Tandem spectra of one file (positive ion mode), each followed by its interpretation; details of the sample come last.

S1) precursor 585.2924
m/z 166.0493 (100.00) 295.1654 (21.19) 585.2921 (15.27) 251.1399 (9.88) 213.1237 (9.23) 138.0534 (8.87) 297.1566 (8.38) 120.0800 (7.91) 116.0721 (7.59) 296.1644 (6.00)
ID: Ion formula probably C30H41N4O8+. Another ion of the same compound would help confirm this. Retention time: 241 s.
Fragment ions: 585.2921 precursor; 297.1566 C13H21N4O4+; 296.1644 C19H22NO2+; 295.1654 C15H23N2O4+; 251.1399 C13H19N2O3+; 213.1237 C10H17N2O3+; 166.0493 C8H8NO3+; 120.0800 C8H10N+

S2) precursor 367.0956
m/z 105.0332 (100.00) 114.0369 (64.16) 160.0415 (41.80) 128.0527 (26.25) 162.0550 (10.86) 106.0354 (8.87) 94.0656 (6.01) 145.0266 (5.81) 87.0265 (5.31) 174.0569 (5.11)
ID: Ion C16H19N2O6S+, likely [M+H]+ of C16H18N2O6S; structure open. Retention time: 231 s.
Fragment ions: 162.0550 C9H8NO2+; 128.0527 C6H10NS+; 114.0369 C5H8NS+; 105.0332 C7H5O+; 94.0656 C6H8N+; 87.0265 C4H7S+
Possible structures for C16H18N2O6S [M+H]+ (probability): CC1(C)SC(C(NC(=O)C(=O)c2ccccc2)C(=O)O)NC1C(=O)O (in silico) 9%; 4-Hydroxypenicillin V, CC1(C)SC2C(NC(=O)COc3ccc(O)cc3)C(=O)N2C1C(=O)O 3%; other 88%

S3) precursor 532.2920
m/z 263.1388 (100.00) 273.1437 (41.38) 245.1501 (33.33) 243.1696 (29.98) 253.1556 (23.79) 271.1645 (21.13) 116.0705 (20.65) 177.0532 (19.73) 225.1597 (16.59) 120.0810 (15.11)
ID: Ion formula probably C26H46NO8S+. A better scan would help confirm this. Retention time: 232 s.

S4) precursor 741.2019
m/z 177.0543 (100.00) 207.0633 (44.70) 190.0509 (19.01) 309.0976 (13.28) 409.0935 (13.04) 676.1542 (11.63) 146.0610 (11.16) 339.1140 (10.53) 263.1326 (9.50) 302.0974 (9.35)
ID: Ion C36H37O17+, likely [M+H]+ of C36H36O17; structure open. A better scan would help confirm this. Retention time: 229 s.
Fragment ions: 409.0935 C22H17O8+; 309.0976 C15H17O7+; 177.0543 C10H9O3+

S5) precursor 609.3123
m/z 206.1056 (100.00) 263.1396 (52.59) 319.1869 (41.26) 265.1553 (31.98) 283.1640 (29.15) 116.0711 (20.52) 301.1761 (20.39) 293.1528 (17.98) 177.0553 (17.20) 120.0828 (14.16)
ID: Ion C29H45N4O10+, likely [M+H]+ of C29H44N4O10; structure open. A better scan would help confirm this. Retention time: 221 s.
Fragment ions: 319.1869 C14H27N2O6+; 301.1761 C14H25N2O5+; 293.1528 C20H21O2+; 283.1640 C14H23N2O4+; 265.1553 C14H21N2O3+; 263.1396 C14H19N2O3+; 206.1056 C11H14N2O2+•; 177.0553 C10H9O3+; 116.0711 C5H10NO2+

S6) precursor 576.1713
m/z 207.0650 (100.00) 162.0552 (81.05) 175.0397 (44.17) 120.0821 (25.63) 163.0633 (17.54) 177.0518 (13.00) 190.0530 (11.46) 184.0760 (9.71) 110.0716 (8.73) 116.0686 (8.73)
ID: Ion formula probably C27H30NO13+. A better scan would help confirm this. Retention time: 242 s.
Fragment ions: 207.0650 C11H11O4+; 184.0760 C12H10NO+; 175.0397 C10H7O3+; 163.0633 C9H9NO2+•; 162.0552 C9H8NO2+

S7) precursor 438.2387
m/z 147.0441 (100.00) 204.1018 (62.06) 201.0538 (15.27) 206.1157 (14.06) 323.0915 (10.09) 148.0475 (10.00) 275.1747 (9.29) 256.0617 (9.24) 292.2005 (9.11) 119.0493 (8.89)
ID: Tentatively Dicoumaroyl Spermidine, O=C(C=Cc1ccc(O)cc1)NCCCCNCCCNC(=O)C=Cc1ccc(O)cc1 or a related isomer (C25H31N3O4, [M+H]+). Retention time: 221 s.
Fragment ions: 292.2005 C16H26N3O2+; 275.1747 C16H23N2O2+; 256.0617 C14H10NO4+; 204.1018 C12H14NO2+; 201.0538 C12H9O3+; 147.0441 C9H7O2+; 119.0493 C8H7O+
Possible structures for C25H31N3O4 [M+H]+ (probability): Dicoumaroyl Spermidine, O=C(C=Cc1ccc(O)cc1)NCCCCNCCCNC(=O)C=Cc1ccc(O)cc1 27%; O=C1CC(c2ccc(O)cc2)NCCCN(C(=O)C=Cc2ccc(O)cc2)CCCCN1 11%; O=C1CC(c2ccc(O)cc2)NCCCCN(C(=O)C=Cc2ccc(O)cc2)CCCN1 (in silico) 3%; other 59%

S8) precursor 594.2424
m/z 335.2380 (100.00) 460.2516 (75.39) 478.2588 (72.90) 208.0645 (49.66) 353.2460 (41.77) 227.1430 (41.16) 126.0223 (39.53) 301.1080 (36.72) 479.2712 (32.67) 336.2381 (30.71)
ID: Ion C26H44NO10S2+, likely [M+H]+ of C26H43NO10S2; structure open. Class: Steroids and steroid derivatives. Retention time: 240 s.
Fragment ions: 460.2516 C22H38NO9+; 353.2460 C24H33O2+; 335.2380 C24H31O+; 227.1430 C16H19O+; 208.0645 C7H14NO4S+; 126.0223 C2H8NO3S+

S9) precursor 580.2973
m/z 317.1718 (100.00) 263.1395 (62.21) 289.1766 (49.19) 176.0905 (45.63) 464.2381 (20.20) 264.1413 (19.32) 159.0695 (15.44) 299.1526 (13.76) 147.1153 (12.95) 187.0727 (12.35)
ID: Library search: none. No formula scored well. Retention time: 222 s.

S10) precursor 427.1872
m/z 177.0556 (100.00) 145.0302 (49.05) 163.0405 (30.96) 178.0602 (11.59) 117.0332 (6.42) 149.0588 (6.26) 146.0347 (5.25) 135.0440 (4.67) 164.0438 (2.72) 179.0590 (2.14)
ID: Ion C23H27N2O6+, likely [M+H]+ of C23H26N2O6; structure open. A better scan would help confirm this. Retention time: 245 s.
Fragment ions: 177.0556 C10H9O3+; 149.0588 C9H9O2+; 135.0440 C8H7O2+; 117.0332 C8H5O+
Possible structures for C23H26N2O6 [M+H]+ (probability): COc1cc(C=CC(=O)NCCCCNC(=O)C=Cc2ccc(O)c(O)c2)ccc1O (in silico) 18%; other 82%

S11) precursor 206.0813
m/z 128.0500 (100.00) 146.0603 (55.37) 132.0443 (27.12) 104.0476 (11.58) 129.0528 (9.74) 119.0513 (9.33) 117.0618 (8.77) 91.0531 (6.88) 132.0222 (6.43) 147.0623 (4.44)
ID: Tentatively Methyl oxindole-3-acetate, COC(=O)CC1C(=O)Nc2ccccc21 (C11H11NO3, [M+H]+). Class: Indoles and derivatives. Retention time: 230 s.
Fragment ions: 146.0603 C9H8NO+ loss of C2H4O2; 132.0443 C8H6NO+ loss of C3H6O2; 128.0500 C9H6N+ loss of C2H6O3
Possible structures for C11H11NO3 [M+H]+ (probability): Methyl oxindole-3-acetate, COC(=O)CC1C(=O)Nc2ccccc21 66%; 2-(4-oxo-2,3-dihydro-1H-quinolin-2-yl)acetic acid, O=C(O)CC1CC(=O)c2ccccc2N1 4%; other 30%

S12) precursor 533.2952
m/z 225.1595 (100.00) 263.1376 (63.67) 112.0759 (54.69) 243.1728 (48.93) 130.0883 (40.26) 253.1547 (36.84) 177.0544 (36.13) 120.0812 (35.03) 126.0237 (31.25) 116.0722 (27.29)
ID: Ion C27H41N4O7+, likely [M+H]+ of C27H40N4O7; structure open. A better scan would help confirm this. Retention time: 236 s.
Fragment ions: 263.1376 C14H19N2O3+; 253.1547 C13H21N2O3+; 225.1595 C12H21N2O2+; 177.0544 C10H9O3+; 120.0812 C8H10N+; 112.0759 C6H10NO+

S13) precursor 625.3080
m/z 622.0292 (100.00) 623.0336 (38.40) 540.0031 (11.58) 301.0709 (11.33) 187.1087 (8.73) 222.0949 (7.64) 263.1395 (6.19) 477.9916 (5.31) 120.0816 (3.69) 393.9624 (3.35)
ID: Ion C29H45N4O11+, likely [M+H]+ of C29H44N4O11; structure open. Some main peaks are unassigned, so the spectrum may be mixed. Retention time: 223 s.

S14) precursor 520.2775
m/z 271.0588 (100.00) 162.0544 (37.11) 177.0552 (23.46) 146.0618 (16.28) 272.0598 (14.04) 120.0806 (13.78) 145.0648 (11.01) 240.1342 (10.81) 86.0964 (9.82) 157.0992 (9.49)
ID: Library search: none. No formula scored well. Low-mass fragments fit 120.0806 C8H10N+, 86.0964 C5H12N+. Retention time: 244 s.

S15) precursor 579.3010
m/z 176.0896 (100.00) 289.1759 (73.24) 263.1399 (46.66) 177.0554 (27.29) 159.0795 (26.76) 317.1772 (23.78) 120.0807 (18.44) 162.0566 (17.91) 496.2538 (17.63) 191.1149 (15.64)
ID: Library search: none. No formula scored well. Low-mass fragments fit 120.0807 C8H10N+. Retention time: 223 s.

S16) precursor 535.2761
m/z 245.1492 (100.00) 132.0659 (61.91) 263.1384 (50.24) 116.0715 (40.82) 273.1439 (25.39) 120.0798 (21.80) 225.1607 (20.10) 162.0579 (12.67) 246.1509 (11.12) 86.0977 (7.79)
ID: Ion C26H39N4O8+, likely [M+H]+ of C26H38N4O8; structure open. Class: Polypeptides. Retention time: 221 s.
Fragment ions: 273.1439 C12H21N2O5+; 263.1384 C14H19N2O3+; 245.1492 C11H21N2O4+; 225.1607 C12H21N2O2+; 132.0659 C5H10NO3+; 120.0798 C8H10N+; 116.0715 C5H10NO2+

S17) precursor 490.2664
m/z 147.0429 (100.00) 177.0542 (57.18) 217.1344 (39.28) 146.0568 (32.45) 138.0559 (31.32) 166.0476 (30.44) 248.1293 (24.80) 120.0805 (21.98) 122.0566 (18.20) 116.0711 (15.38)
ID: Ion C24H36N5O6+, likely [M+H]+ of C24H35N5O6; structure open. A better scan would help confirm this. Retention time: 235 s.
Fragment ions: 248.1293 C14H18NO3+; 217.1344 C13H17N2O+; 177.0542 C10H9O3+; 147.0429 C7H5N3O+•; 146.0568 C4H8N3O3+; 138.0559 C7H8NO2+; 120.0805 C8H10N+; 116.0711 C5H10NO2+

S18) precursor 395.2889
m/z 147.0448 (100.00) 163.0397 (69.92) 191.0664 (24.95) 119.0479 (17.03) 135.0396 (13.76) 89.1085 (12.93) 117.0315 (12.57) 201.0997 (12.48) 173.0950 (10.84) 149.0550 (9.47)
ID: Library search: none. No formula scored well. Retention time: 243 s.

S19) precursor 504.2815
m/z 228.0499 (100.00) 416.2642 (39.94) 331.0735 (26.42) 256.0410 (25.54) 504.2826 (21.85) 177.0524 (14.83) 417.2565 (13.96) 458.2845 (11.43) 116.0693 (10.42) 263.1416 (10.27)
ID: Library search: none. No formula scored well. Retention time: 236 s.

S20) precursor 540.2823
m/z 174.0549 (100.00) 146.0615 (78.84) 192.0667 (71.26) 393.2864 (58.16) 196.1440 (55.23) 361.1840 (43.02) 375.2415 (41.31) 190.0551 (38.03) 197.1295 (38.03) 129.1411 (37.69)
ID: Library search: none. No formula scored well. Retention time: 234 s.

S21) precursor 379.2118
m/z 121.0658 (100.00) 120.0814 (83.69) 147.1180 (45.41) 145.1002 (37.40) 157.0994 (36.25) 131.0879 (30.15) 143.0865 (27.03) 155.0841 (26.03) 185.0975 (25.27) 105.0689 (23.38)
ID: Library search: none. No formula scored well. Low-mass fragments fit 143.0865 C11H11+, 121.0658 C8H9O+, 120.0814 C8H10N+. Retention time: 234 s.

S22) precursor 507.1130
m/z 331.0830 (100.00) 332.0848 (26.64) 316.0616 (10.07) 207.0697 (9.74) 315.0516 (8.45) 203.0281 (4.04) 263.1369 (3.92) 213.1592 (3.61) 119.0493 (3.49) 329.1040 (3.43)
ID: Ion C23H23O13+, likely [M+H]+ of C23H22O13; structure open. Class: Flavonoids. Retention time: 239 s.
Fragment ions: 331.0830 C17H15O7+; 315.0516 C16H11O7+

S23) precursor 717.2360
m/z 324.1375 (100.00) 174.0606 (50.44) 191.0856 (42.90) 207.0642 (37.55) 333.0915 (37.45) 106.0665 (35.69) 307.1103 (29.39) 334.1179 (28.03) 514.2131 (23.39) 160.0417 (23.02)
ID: Ion C32H41N6O9S2+, likely [M+H]+ of C32H40N6O9S2; structure open. Class: Carboxylic acids and derivatives. Retention time: 243 s.
Fragment ions: 207.0642 C11H11O4+
Possible structures for C32H40N6O9S2 [M+H]+ (probability): CC1(C)SC(CN(C(=O)O)C(=O)C(NC(=O)C(NC(=O)C(N)c2ccccc2)C2NC(C(=O)O)C(C)(C)S2)c2ccccc2)NC1C(=O)O 40%; CC1(C)SC(C(NC(=O)C(NC(=O)C(NC(=O)C(N)c2ccccc2)C2NC(C(=O)O)C(C)(C)S2)c2ccccc2)C(=O)O)NC1C(=O)O 16%; other 44%

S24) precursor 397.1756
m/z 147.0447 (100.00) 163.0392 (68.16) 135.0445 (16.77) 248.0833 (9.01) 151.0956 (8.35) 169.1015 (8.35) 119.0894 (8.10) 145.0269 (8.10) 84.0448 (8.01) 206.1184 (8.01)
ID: Ion C22H25N2O5+, likely [M+H]+ of C22H24N2O5; structure open. Retention time: 244 s.
Fragment ions: 206.1184 C12H16NO2+; 169.1015 C13H13+; 163.0392 C9H7O3+; 151.0956 C6H15O4+; 147.0447 C9H7O2+; 135.0445 C8H7O2+; 84.0448 C4H6NO+
Possible structures for C22H24N2O5 [M+H]+ (probability): O=C(C=Cc1ccc(O)cc1)NCCCCNC(=O)C=Cc1ccc(O)c(O)c1 39%; NCCCCN(C(=O)C=Cc1ccc(O)cc1)C(=O)C=Cc1ccc(O)c(O)c1 (in silico) 3%; other 58%

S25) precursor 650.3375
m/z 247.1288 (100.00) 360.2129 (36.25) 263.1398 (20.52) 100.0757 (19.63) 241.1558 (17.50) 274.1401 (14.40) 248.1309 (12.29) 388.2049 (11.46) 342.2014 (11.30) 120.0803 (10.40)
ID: Ion C31H48N5O10+, likely [M+H]+ of C31H47N5O10; structure open. Class: Carboxylic acids and derivatives. Retention time: 230 s.
Fragment ions: 388.2049 C12H30N5O9+; 360.2129 C16H30N3O6+; 342.2014 C16H28N3O5+; 274.1401 C11H20N3O5+; 263.1398 C14H19N2O3+; 247.1288 C10H19N2O5+; 241.1558 C12H21N2O3+; 120.0803 C8H10N+; 100.0757 C5H10NO+

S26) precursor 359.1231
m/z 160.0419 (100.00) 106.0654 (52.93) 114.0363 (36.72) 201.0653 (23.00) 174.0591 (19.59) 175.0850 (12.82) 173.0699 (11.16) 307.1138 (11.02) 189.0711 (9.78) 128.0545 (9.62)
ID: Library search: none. No formula scored well. Low-mass fragments fit 106.0654 C7H8N+. Retention time: 243 s.

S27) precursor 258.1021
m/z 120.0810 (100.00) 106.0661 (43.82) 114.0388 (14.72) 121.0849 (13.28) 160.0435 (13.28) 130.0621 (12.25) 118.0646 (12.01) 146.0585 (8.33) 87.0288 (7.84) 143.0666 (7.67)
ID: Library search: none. No formula scored well. Low-mass fragments fit 120.0810 C8H10N+, 118.0646 C8H8N+, 106.0661 C7H8N+. Retention time: 237 s.

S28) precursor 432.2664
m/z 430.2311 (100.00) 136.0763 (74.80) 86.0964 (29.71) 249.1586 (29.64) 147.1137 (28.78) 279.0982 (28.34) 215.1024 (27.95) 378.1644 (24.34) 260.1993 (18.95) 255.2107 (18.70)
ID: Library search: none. No formula scored well. Low-mass fragments fit 136.0763 C8H10NO+, 86.0964 C5H12N+. Retention time: 242 s.

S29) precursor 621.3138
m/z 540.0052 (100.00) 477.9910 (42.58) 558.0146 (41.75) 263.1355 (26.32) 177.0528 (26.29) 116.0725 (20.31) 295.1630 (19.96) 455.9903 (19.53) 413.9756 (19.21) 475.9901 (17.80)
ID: Ion formula probably C30H45N4O10+. Another ion of the same compound would help confirm this. Some main peaks are unassigned, so the spectrum may be mixed. Retention time: 220 s.

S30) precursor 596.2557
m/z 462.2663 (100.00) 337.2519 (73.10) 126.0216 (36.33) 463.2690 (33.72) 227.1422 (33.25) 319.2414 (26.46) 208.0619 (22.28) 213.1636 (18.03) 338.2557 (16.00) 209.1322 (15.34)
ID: Tentatively 3-Sulfocholyltaurine, CC(CCC(=O)NCCS(=O)(=O)O)C1CCC2C3C(O)CC4CC(OS(=O)(=O)O)CCC4(C)C3CC(O)C12C or a related isomer (C26H45NO10S2, [M+H]+). Class: Steroids and steroid derivatives. Retention time: 246 s.
Fragment ions: 337.2519 C24H33O+; 319.2414 C24H31+; 227.1422 C16H19O+; 213.1636 C16H21+; 209.1322 C16H17+; 126.0216 C2H8NO3S+
Possible structures for C26H45NO10S2 [M+H]+ (probability): 3-Sulfocholyltaurine, CC(CCC(=O)NCCS(=O)(=O)O)C1CCC2C3C(O)CC4CC(OS(=O)(=O)O)CCC4(C)C3CC(O)C12C 40%; CC(CCC(=O)NCCS(=O)(=O)O)C1CCC2C3C(OS(=O)(=O)O)CC4CC(O)CCC4(C)C3CC(O)C12C 13%; CC(CCC(=O)NCCS(=O)(=O)O)C1CCC2C3C(OS(=O)(=O)O)C(O)C4CC(O)CCC4(C)C3CCC12C 6%; other 41%

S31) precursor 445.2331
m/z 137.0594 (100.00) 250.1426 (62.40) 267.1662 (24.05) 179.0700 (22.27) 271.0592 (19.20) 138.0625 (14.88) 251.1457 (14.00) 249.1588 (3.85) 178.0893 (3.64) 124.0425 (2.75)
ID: Tentatively JBIR-94, COc1cc(CCC(=O)NCCCCNC(=O)CCc2ccc(O)c(OC)c2)ccc1O (C24H32N2O6, [M+H]+). Class: Phenols. Retention time: 237 s.
Fragment ions: 271.0592 C15H11O5+; 250.1426 C14H20NO3+; 179.0700 C10H11O3+; 137.0594 C8H9O2+
Possible structures for C24H32N2O6 [M+H]+ (probability): JBIR-94, COc1cc(CCC(=O)NCCCCNC(=O)CCc2ccc(O)c(OC)c2)ccc1O 58%; COc1ccc(CCC(=O)NCCCCNC(=O)CCc2ccc(OC)c(O)c2)cc1O (in silico) 3%; other 39%

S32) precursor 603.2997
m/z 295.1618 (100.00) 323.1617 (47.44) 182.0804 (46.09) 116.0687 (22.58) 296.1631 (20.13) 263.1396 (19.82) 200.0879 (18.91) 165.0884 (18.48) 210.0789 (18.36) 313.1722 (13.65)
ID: Ion C30H43N4O9+, likely [M+H]+ of C30H42N4O9; structure open. Class: Carboxylic acids and derivatives. A better scan would help confirm this. Retention time: 244 s.
Fragment ions: 323.1617 C16H23N2O5+; 313.1722 C10H25N4O7+; 295.1618 C10H23N4O6+; 263.1396 C14H19N2O3+; 210.0789 C13H10N2O+•; 200.0879 C4H14N3O6+; 182.0804 C9H12NO3+

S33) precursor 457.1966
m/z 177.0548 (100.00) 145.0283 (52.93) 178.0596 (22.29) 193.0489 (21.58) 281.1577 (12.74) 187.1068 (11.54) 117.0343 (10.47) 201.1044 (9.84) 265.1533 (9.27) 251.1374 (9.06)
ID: Ion C24H29N2O7+, likely [M+H]+ of C24H28N2O7; structure open. Class: Cinnamic acids and derivatives. Retention time: 247 s.
Fragment ions: 265.1533 C14H21N2O3+; 251.1374 C13H19N2O3+; 193.0489 C10H9O4+; 187.1068 C8H15N2O3+; 177.0548 C10H9O3+; 145.0283 C9H5O2+; 117.0343 C8H5O+

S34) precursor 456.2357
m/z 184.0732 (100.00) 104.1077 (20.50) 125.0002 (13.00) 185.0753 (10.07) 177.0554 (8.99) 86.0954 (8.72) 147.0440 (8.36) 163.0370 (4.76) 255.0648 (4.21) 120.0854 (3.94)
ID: Ion formula probably C19H39NO9P+. Class: Glycerophospholipids. Retention time: 238 s.
Fragment ions: 184.0732 C5H15NO4P+; 177.0554 C10H9O3+; 147.0440 C9H7O2+; 125.0002 C2H6O4P+; 104.1077 C5H14NO+; 86.0954 C5H12N+
Possible structures for C19H38NO9P [M+H]+ (probability): CCCCCC(=O)OC(COC(=O)CCCCO)COP(=O)([O-])OCC[N+](C)(C)C (in silico) 11%; other 89%

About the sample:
Sample origin: Mus musculus
Acquired on: maXis
Study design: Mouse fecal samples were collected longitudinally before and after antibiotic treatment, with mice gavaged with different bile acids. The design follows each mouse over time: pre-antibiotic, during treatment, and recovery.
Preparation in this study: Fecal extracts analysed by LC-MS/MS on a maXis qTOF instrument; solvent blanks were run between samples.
Time: week 2, t=0
Treatment: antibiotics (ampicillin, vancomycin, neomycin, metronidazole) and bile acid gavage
Method: maXis qTOF, LC-MS/MS
Material: feces
Study: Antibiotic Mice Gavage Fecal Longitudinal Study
